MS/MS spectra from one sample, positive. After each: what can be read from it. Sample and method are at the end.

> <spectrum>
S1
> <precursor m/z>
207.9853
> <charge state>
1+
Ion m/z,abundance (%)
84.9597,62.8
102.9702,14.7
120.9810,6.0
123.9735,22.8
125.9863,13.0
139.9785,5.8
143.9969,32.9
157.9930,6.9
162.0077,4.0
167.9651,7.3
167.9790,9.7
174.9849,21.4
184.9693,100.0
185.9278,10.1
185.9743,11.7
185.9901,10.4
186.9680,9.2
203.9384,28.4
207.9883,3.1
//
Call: Reads as inorganic or metal-containing ion. Confidence 0.80. RT = 493 s

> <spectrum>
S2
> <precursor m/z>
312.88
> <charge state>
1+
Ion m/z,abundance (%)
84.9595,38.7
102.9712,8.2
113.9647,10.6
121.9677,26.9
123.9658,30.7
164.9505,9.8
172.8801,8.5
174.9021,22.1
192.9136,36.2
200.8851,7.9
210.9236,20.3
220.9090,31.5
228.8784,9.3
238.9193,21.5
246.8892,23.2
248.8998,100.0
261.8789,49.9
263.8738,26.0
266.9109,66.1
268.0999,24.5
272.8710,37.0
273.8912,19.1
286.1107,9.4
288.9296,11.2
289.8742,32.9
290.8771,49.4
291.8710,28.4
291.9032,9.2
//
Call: Reads as inorganic or metal-containing ion. Confidence 0.80. RT = 502 s

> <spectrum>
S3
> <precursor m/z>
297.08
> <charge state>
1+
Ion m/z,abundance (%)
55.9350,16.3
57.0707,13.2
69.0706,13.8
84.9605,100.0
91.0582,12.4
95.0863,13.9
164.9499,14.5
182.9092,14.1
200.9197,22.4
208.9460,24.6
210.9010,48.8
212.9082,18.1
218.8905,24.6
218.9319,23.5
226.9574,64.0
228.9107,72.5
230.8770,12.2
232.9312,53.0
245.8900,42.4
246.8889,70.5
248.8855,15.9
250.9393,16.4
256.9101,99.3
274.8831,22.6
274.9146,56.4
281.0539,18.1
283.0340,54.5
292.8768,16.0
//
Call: Reads as inorganic or metal-containing ion. Confidence 0.80. RT = 506 s

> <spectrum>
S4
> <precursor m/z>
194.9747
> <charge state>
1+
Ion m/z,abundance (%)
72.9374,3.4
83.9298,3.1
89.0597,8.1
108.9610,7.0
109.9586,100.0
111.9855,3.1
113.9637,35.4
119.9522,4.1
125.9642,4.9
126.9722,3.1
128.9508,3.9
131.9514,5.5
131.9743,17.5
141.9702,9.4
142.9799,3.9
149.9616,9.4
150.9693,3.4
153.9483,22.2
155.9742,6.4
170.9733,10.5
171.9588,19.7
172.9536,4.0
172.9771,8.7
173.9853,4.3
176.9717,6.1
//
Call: Reads as inorganic or metal-containing ion. Confidence 0.80. RT = 497 s

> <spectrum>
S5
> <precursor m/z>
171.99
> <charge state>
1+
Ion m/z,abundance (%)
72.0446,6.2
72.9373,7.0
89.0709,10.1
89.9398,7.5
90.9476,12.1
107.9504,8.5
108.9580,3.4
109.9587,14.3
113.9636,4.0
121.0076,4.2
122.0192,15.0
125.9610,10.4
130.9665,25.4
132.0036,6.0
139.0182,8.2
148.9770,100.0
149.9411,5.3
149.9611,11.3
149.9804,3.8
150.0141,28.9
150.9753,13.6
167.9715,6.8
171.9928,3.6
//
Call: Reads as inorganic or metal-containing ion. Confidence 0.80. RT = 521 s

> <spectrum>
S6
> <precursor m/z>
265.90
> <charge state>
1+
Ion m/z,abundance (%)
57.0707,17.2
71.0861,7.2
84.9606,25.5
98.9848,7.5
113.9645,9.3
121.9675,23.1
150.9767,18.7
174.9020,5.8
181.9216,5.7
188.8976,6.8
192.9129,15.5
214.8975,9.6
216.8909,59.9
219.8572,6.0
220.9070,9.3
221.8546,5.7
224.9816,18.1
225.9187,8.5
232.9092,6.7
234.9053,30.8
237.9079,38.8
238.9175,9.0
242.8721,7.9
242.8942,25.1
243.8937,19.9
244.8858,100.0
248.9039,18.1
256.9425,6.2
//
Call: Reads as inorganic or metal-containing ion. Confidence 0.80. RT = 518 s

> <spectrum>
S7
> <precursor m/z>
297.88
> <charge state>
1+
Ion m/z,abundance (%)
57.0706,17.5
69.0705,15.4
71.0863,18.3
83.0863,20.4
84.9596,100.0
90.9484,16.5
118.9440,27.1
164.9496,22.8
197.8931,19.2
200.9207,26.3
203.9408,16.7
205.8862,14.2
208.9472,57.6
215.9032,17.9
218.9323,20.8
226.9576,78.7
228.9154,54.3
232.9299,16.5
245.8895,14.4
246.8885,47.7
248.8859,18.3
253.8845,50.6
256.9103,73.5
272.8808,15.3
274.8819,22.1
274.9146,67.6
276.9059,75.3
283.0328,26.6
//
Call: Unassigned. RT = 505 s

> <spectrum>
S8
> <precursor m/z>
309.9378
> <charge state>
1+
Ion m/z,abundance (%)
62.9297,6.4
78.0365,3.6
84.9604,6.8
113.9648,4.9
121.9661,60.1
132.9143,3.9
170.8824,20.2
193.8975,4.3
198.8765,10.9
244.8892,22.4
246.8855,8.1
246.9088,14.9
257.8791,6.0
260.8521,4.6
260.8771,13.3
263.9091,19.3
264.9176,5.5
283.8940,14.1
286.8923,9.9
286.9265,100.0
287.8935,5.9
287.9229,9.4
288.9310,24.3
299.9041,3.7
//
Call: Reads as inorganic or metal-containing ion. Confidence 0.80. RT = 493 s

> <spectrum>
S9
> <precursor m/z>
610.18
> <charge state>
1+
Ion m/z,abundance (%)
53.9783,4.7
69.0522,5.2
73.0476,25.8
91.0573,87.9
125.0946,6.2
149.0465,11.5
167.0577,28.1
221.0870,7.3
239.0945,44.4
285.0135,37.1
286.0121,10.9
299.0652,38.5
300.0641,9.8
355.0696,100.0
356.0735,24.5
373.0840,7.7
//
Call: Reads as siloxane background ion. Confidence 0.95. RT = 524 s

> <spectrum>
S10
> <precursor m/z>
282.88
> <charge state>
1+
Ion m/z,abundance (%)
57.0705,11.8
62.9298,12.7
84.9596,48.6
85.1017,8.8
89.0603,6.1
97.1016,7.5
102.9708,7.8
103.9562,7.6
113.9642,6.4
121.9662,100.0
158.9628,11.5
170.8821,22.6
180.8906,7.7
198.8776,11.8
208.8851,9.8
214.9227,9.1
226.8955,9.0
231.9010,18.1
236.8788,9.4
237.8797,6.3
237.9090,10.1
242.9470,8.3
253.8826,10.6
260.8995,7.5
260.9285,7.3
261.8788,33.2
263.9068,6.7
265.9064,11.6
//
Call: Not annotated. RT = 500 s

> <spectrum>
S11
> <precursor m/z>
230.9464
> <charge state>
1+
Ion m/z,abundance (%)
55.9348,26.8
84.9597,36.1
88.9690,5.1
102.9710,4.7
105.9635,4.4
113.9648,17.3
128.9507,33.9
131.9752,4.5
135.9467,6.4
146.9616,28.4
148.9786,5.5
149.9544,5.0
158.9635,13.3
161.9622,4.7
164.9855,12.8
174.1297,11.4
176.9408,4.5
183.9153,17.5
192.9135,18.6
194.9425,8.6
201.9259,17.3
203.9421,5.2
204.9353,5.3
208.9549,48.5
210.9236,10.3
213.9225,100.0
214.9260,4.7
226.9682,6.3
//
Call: Reads as inorganic or metal-containing ion. Confidence 0.80. RT = 506 s

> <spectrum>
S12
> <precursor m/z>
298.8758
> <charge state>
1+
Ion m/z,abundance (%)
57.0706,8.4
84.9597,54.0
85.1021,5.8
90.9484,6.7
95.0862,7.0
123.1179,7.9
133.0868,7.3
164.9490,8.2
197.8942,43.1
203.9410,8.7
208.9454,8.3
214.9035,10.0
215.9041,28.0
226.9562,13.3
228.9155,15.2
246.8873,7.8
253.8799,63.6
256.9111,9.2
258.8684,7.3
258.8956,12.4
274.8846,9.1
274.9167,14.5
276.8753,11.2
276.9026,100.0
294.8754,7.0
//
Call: Reads as inorganic or metal-containing ion. Confidence 0.80. RT = 526 s

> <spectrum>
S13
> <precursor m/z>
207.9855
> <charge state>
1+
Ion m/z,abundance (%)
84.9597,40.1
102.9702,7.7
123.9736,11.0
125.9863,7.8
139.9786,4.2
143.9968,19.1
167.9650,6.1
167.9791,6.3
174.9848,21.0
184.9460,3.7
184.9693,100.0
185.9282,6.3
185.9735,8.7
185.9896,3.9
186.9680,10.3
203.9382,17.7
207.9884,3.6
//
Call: Reads as inorganic or metal-containing ion. Confidence 0.80. RT = 514 s

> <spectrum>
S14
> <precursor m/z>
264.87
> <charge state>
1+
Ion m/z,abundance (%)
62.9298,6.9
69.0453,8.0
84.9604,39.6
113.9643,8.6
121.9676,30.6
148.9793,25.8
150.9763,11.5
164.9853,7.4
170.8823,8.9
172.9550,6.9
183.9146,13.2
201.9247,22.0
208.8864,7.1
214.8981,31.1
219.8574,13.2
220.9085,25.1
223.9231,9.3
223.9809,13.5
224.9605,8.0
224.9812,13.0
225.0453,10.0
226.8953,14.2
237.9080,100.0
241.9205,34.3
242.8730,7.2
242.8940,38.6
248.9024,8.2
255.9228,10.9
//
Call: Likely iron adduct ion: FeC4HO8S+. Confidence 0.54. RT = 494 s

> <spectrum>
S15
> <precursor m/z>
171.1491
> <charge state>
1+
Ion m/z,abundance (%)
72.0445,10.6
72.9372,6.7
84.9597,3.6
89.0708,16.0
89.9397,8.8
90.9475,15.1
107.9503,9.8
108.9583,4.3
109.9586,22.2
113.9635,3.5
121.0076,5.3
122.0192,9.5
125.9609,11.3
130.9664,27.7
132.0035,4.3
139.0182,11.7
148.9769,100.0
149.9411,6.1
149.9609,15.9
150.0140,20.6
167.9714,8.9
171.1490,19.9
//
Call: No annotation. RT = 512 s

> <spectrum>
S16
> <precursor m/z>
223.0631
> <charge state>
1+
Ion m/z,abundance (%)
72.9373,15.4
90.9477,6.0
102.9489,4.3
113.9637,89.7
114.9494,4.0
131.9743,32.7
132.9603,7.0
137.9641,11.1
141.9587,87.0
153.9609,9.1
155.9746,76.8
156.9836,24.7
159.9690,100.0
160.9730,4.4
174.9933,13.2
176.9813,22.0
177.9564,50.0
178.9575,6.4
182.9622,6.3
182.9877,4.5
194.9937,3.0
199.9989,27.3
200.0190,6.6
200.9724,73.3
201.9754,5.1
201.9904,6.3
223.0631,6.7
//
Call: Reads as inorganic or metal-containing ion. Confidence 0.80. RT = 496 s

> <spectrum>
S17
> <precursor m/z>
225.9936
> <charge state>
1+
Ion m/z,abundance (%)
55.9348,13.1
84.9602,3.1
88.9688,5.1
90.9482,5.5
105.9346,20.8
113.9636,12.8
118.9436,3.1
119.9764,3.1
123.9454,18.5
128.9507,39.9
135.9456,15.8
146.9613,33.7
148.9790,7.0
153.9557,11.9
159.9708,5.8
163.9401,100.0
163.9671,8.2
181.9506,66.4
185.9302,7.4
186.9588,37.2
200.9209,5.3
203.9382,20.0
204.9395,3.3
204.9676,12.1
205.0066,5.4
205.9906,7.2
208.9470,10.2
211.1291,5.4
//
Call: Reads as inorganic or metal-containing ion. Confidence 0.80. RT = 519 s

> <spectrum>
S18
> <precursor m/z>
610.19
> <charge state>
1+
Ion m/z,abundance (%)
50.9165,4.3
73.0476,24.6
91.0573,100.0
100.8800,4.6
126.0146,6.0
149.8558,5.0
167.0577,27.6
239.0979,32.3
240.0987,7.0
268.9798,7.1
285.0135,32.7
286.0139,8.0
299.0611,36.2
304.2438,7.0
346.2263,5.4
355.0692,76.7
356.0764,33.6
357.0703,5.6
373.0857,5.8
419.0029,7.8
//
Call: Reads as siloxane background ion. Confidence 0.95. RT = 514 s

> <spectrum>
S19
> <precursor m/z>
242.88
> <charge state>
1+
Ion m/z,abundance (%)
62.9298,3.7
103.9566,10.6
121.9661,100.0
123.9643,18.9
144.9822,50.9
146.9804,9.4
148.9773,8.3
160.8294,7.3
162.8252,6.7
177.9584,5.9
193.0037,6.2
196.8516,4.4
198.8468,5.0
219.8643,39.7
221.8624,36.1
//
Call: Reads as inorganic or metal-containing ion. Confidence 0.80. RT = 524 s

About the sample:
Acquired on: Q Exactive
Preparation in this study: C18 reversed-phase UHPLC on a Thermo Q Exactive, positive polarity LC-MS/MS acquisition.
Method: C18 RP-UHPLC, positive mode, Q Exactive
Run type: pooled QC
Project: ONR HumanStudy
Accession: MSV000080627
